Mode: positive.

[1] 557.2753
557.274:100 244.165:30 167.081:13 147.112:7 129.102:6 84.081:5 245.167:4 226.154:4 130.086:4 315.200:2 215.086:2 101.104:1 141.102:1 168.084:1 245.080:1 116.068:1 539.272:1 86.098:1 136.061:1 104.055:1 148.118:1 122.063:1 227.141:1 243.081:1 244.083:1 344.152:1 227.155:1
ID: By mass alone: 147.112 C6H15N2O2+, 84.081 C5H10N+. tR 1.0 min.

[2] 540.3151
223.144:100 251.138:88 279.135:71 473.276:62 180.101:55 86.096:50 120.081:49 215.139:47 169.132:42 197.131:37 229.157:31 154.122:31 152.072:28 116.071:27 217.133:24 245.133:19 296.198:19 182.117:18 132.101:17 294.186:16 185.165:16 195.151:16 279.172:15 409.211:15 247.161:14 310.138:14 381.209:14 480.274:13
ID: By mass alone: 116.071 C5H10NO2+, 86.096 C5H12N+. tR 3.1 min.

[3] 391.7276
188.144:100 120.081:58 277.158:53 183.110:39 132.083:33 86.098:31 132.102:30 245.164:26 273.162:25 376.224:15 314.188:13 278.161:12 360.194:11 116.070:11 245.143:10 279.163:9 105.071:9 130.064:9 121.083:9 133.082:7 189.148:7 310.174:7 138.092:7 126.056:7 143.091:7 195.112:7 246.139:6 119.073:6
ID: By mass alone: 138.092 C8H12NO+, 132.102 C6H14NO2+, 126.056 C6H8NO2+, 116.070 C5H10NO2+. tR 3.1 min.

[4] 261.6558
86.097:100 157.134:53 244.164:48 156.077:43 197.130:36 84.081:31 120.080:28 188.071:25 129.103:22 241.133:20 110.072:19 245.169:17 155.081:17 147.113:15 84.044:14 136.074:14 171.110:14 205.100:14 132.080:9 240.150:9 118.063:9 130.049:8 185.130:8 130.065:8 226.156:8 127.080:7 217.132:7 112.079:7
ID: Unassigned. tR 1.3 min.

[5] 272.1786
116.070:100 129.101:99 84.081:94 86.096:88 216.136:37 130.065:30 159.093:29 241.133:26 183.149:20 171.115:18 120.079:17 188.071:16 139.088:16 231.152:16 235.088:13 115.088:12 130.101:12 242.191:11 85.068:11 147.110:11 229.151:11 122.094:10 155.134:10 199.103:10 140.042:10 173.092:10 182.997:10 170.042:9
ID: By mass alone: 86.096 C5H12N+, 84.081 C5H10N+. tR 1.8 min.

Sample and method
Source given for the study: Homo sapiens
Instrument: maXis
Preparation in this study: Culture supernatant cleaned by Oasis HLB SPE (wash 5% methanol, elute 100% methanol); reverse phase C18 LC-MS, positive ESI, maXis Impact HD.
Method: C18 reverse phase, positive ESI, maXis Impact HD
Material: culture supernatant
Setting: aerobic
Extract: SPE, 100% methanol elution
Medium: tryptic soy broth
Data set: HMP cultures full set
MassIVE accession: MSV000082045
